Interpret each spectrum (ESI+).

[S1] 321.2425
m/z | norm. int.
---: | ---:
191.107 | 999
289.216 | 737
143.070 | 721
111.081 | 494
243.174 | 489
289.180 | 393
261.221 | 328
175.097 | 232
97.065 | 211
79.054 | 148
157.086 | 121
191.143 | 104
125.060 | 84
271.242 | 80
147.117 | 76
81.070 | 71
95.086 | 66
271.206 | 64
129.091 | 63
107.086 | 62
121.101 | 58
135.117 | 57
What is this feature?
C20H33O3+; most likely C20H32O3 as [M+H]+. No structure assigned. RT 10.9 min.
Peak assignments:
  289.216 = C19H29O2+
  271.206 = C19H27O+
  261.221 = C18H29O+
  243.174 = C17H23O+
  191.143 = C13H19O+
  191.107 = C12H15O2+
  157.086 = C8H13O3+
  147.117 = C11H15+
  143.070 = C7H11O3+
  135.117 = C10H15+
  129.091 = C7H13O2+
  125.060 = C7H9O2+
  121.101 = C9H13+
  111.081 = C7H11O+
  107.086 = C8H11+
  97.065 = C6H9O+
  95.086 = C7H11+
  81.070 = C6H9+
  79.054 = C6H7+

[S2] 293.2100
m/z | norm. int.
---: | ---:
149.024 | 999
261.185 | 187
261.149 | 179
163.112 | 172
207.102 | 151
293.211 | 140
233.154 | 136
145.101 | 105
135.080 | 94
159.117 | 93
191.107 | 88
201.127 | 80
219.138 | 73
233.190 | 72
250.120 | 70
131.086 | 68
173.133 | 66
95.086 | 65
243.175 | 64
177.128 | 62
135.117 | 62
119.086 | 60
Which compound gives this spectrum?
The ion is C18H29O3+. RT 10.4 min.

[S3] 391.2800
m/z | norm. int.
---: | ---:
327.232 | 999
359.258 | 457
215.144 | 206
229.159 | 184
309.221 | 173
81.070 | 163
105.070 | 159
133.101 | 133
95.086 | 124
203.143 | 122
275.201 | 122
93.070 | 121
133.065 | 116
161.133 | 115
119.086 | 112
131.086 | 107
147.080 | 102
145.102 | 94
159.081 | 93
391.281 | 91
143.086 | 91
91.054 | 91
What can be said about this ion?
Fragments with one fitting formula: 161.133 C12H17+, 145.102 C11H13+, 143.086 C11H11+, 133.101 C10H13+, 131.086 C10H11+, 119.086 C9H11+, 105.070 C8H9+, 95.086 C7H11+, 93.070 C7H9+, 91.054 C7H7+, 81.070 C6H9+. RT 10.9 min.

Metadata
Source given for the study: environmental samples
Acquired on: Q Exactive
Material: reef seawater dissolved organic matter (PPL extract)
Extract: solid-phase extraction (PPL)
Setting: coral reef, Moorea
Data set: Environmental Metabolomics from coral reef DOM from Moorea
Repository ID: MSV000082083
